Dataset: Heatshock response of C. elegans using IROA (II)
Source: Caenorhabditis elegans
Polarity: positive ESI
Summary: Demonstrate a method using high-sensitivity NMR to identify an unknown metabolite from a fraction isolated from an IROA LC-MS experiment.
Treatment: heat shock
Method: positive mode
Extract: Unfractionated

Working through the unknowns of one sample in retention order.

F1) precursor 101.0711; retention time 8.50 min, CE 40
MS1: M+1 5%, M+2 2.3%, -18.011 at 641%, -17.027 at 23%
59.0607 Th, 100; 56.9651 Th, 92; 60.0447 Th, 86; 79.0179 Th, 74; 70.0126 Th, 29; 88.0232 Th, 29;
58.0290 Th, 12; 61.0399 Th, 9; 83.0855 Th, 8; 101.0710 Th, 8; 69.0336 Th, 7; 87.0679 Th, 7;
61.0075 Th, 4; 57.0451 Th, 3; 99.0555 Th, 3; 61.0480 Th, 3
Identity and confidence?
Tentative composition C4H9N2O+.

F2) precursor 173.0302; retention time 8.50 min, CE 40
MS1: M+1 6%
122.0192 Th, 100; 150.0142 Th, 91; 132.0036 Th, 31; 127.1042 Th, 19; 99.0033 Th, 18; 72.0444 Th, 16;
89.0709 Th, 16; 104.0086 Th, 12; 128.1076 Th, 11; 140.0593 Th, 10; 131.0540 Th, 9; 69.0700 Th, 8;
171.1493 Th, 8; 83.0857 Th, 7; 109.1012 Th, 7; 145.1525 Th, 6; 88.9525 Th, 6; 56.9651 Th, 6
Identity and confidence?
No formula scored well. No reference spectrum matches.

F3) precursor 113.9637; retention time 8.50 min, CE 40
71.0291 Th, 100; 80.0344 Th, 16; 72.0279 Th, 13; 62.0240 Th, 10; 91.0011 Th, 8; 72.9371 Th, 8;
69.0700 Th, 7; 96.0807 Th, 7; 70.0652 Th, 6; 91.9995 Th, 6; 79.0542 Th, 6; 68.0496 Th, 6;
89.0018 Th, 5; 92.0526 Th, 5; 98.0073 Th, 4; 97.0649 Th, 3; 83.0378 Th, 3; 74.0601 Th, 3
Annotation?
No formula scored well. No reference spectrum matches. The spectrum may be mixed.

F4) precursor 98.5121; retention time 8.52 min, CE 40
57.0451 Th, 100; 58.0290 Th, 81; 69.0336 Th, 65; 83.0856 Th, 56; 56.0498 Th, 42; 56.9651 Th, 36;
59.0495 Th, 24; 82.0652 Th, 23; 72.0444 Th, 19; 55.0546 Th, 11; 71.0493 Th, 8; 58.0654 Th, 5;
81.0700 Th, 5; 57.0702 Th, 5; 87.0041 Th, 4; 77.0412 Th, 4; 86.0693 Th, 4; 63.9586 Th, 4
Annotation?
No formula scored well. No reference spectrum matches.

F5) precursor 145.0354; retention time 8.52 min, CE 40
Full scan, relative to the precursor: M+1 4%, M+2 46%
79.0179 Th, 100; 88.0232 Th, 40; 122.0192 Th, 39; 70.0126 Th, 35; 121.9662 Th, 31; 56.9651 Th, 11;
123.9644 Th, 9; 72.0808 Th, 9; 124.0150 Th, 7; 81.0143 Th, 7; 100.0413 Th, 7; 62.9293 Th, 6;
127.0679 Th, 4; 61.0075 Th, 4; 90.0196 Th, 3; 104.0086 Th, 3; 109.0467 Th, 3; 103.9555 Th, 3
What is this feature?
By mass alone: 79.0179 C5H3O+. No formula scored well. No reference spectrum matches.

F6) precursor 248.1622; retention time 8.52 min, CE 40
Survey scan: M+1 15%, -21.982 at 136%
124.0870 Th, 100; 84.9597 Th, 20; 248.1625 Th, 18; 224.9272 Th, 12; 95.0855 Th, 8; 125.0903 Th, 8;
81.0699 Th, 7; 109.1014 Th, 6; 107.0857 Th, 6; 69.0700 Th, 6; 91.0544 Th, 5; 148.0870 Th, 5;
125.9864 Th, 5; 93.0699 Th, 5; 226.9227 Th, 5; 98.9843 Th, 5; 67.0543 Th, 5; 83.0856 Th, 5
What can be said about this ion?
The ion is C13H23NNaO2+. This ion alone may not settle the call.

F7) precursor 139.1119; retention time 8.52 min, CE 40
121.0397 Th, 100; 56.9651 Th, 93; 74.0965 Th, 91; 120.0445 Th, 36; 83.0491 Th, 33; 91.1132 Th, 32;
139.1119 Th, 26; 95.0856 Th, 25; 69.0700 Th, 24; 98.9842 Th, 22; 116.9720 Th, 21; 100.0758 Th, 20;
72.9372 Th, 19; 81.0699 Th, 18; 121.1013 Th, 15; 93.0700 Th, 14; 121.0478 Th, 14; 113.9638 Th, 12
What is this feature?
Tentative composition C9H15O+. Much of the strong signal is not assigned to this ion. The spectrum may be mixed.

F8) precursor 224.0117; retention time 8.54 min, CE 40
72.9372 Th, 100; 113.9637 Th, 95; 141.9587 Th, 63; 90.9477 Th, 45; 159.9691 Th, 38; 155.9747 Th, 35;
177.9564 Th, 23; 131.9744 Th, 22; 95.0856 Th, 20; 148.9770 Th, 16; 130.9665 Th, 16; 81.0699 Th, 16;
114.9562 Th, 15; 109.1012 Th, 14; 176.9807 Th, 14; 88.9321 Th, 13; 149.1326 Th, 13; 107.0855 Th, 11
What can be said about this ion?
Reads as inorganic or metal-containing ion. The spectrum may be mixed.

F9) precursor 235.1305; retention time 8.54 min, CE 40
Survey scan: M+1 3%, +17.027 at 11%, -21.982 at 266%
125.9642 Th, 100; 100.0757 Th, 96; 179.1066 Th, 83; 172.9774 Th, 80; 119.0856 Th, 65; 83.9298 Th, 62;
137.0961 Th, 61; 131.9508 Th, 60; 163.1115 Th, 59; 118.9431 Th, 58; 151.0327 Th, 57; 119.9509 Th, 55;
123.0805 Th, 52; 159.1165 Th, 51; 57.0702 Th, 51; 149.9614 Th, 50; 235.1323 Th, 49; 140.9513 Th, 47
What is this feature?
Tentative composition C12H20NaO3+. This spectrum alone may not be enough to confirm it.

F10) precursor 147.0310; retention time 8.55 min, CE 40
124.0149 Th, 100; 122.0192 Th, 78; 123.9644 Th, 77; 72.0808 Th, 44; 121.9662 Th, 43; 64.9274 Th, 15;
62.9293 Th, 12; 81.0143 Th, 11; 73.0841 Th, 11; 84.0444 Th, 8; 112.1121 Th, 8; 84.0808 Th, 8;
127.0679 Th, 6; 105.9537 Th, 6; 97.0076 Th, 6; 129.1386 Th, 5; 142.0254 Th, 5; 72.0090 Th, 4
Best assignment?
By mass alone: 84.0444 C4H6NO+. No formula scored well. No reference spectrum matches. The spectrum may be mixed.

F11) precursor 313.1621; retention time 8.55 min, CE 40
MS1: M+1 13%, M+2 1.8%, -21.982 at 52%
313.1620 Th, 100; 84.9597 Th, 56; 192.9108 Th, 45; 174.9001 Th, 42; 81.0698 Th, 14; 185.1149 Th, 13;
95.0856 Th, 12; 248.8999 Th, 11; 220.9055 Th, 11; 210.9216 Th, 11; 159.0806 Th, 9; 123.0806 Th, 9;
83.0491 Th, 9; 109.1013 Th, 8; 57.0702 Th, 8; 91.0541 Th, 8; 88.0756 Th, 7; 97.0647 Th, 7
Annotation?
The ion is C14H26NaO6+. This ion alone may not settle the call. Much of the strong signal is not assigned to this ion.

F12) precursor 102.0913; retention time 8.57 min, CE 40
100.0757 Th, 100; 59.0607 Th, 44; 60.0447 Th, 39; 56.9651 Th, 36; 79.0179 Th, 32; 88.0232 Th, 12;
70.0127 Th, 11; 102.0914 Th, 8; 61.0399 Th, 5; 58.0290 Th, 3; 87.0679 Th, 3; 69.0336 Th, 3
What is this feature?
The ion is C5H12NO+. The spectrum may be mixed.

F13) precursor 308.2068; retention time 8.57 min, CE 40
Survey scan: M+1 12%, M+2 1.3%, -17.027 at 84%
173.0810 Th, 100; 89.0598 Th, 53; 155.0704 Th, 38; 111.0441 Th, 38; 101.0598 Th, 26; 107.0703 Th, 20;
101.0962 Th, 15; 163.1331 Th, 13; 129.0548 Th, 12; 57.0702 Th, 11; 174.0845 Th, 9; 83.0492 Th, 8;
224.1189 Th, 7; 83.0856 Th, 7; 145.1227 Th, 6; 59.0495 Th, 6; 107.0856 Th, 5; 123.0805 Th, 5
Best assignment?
The ion is C14H30NO6+.
Peak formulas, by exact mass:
- 163.1331 C8H19O3+ loss of C6H11NO3
- 155.0704 C8H11O3+ loss of C6H19NO3
- 145.1227 C8H17O2+ loss of C6H13NO4
- 129.0548 C6H9O3+ loss of C8H21NO3
- 123.0805 C8H11O+ loss of C6H19NO5
- 111.0441 C6H7O2+ loss of C8H23NO4
- 107.0856 C8H11+
- 107.0703 C4H11O3+
- 101.0962 C6H13O+
- 101.0598 C5H9O2+
- 89.0598 C4H9O2+
- 83.0856 C6H11+
- 83.0492 C5H7O+
- 59.0495 C3H7O+
- 57.0702 C4H9+

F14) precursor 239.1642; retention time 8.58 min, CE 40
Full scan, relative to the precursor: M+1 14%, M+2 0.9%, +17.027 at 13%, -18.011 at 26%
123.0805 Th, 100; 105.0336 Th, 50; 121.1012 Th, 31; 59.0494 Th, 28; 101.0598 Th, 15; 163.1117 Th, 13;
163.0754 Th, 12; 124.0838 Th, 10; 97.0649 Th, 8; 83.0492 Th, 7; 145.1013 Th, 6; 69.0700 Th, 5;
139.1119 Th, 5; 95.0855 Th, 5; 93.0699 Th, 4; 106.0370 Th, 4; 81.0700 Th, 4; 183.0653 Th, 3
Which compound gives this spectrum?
C14H23O3+; most likely C14H22O3 as [M+H]+. No structure assigned.
Peak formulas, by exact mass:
- 163.1117 C11H15O+ loss of C3H8O2
- 145.1013 C11H13+ loss of C3H10O3
- 139.1119 C9H15O+ loss of C5H8O2
- 123.0805 C8H11O+ loss of C6H12O2
- 121.1012 C9H13+ loss of C5H10O3
- 105.0336 C7H5O+ loss of C7H18O2
- 101.0598 C5H9O2+ loss of C9H14O
- 97.0649 C6H9O+ loss of C8H14O2
- 95.0855 C7H11+ loss of C7H12O3
- 93.0699 C7H9+ loss of C7H14O3
- 83.0492 C5H7O+ loss of C9H16O2
- 69.0700 C5H9+ loss of C9H14O3
- 59.0494 C3H7O+ loss of C11H16O2

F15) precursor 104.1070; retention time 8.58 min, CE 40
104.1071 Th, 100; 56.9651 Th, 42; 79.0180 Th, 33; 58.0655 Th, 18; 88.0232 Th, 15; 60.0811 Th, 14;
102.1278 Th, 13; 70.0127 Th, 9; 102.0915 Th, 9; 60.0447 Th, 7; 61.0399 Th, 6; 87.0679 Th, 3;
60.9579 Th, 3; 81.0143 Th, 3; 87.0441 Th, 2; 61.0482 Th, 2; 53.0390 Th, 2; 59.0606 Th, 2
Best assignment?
Neutral losses: C2H6O to 58.0655. By mass alone: 102.0915 C5H12NO+, 60.0811 C3H10N+, 60.0447 C2H6NO+, 58.0655 C3H8N+. No formula scored well. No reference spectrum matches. The spectrum may be mixed.

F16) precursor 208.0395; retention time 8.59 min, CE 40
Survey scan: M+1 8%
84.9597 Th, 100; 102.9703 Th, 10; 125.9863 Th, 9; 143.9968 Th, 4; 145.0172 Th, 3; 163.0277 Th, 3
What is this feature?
Reads as inorganic or metal-containing ion.

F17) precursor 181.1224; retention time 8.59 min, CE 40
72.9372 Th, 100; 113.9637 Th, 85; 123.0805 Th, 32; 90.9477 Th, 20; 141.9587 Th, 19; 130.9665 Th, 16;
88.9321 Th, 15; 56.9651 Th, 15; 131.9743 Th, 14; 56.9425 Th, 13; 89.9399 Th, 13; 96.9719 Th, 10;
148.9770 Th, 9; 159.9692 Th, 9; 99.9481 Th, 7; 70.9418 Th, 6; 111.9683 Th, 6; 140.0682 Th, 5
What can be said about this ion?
Reads as inorganic or metal-containing ion. The spectrum may be mixed.

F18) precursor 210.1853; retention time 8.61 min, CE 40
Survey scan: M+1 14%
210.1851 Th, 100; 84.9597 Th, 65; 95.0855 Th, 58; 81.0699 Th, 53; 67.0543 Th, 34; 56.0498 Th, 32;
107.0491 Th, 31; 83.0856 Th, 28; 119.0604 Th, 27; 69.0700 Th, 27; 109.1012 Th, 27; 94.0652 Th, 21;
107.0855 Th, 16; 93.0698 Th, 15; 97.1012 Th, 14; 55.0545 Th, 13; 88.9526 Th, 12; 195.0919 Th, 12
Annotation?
The ion is C13H24NO+.
Peak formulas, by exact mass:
- 210.1851 C13H24NO+ precursor
- 109.1012 C8H13+ loss of C5H11NO
- 107.0855 C8H11+ loss of C5H13NO
- 107.0491 C7H7O+ loss of C6H17N
- 97.1012 C7H13+ loss of C6H11NO
- 95.0855 C7H11+ loss of C6H13NO
- 94.0652 C6H8N+ loss of C7H16O
- 93.0698 C7H9+ loss of C6H15NO
- 83.0856 C6H11+ loss of C7H13NO
- 81.0699 C6H9+ loss of C7H15NO
- 69.0700 C5H9+ loss of C8H15NO
- 67.0543 C5H7+ loss of C8H17NO
- 56.0498 C3H6N+ loss of C10H18O
- 55.0545 C4H7+ loss of C9H17NO

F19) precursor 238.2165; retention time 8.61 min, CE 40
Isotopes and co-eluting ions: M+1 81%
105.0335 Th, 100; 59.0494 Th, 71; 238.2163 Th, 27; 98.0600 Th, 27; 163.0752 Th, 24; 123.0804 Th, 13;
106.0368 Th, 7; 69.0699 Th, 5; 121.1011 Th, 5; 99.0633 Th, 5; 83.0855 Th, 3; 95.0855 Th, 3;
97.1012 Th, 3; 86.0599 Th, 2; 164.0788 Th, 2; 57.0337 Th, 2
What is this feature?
By mass alone: 123.0804 C8H11O+, 121.1011 C9H13+, 98.0600 C5H8NO+, 69.0699 C5H9+, 59.0494 C3H7O+. No formula scored well. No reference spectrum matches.

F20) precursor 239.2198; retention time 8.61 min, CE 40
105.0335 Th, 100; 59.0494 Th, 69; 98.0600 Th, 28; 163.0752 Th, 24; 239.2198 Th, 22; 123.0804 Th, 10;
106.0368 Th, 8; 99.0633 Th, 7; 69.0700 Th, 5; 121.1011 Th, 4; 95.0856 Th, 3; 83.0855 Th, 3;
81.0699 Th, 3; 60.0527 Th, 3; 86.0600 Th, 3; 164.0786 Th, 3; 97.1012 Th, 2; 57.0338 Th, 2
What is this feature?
No formula scored well. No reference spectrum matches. The spectrum may be mixed.

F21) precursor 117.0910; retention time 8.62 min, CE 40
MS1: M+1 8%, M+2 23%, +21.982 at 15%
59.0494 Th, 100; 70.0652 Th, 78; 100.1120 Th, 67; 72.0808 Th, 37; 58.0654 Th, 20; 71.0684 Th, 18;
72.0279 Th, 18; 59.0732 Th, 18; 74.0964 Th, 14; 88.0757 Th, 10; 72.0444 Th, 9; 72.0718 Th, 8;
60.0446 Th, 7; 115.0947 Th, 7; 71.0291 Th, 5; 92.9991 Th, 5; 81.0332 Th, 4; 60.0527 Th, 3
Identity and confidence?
Possibly a dimer of the ion at 59.0494. By mass alone: 88.0757 C4H10NO+, 72.0808 C4H10N+, 72.0444 C3H6NO+, 70.0652 C4H8N+, 60.0446 C2H6NO+, 59.0494 C3H7O+, 58.0654 C3H8N+. Commonly read as 70.0652 (proline immonium), though other structures fit. No formula scored well. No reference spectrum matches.

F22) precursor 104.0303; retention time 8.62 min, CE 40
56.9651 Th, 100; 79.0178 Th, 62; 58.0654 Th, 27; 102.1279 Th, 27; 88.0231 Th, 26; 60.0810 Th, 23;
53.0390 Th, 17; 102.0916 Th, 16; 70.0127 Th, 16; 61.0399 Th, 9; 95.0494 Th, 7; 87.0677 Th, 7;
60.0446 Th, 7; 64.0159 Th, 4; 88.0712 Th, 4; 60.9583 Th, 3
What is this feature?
No formula scored well. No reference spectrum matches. The spectrum may be mixed.

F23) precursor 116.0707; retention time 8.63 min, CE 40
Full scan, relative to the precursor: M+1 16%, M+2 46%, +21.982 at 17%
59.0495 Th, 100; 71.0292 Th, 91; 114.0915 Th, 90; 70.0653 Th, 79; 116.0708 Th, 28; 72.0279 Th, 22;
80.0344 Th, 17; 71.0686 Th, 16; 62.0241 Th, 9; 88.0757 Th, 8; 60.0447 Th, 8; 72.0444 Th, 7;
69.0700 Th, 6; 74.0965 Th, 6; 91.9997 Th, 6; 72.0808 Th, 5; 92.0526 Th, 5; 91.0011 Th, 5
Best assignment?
C5H10NO2+; most likely C5H9NO2 as [M+H]+. No structure assigned. Much of the strong signal is not assigned to this ion.

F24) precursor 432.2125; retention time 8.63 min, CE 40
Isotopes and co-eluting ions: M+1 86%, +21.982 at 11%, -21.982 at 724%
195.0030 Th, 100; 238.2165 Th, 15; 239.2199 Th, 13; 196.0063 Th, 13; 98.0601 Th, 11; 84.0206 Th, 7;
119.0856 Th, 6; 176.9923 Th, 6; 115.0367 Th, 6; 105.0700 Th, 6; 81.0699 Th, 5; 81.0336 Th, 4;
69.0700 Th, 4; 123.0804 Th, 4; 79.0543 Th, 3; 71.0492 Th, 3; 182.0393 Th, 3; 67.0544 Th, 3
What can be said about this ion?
By mass alone: 119.0856 C9H11+, 105.0700 C8H9+, 98.0601 C5H8NO+, 81.0699 C6H9+. No formula scored well. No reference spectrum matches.

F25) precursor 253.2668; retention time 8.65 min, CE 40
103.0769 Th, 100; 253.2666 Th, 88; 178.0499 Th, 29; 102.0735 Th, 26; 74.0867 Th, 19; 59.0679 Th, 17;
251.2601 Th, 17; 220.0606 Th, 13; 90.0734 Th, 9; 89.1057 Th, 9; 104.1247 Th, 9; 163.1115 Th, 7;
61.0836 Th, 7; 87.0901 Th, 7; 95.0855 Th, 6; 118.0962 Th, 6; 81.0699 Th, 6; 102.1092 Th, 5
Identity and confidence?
No formula scored well. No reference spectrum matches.
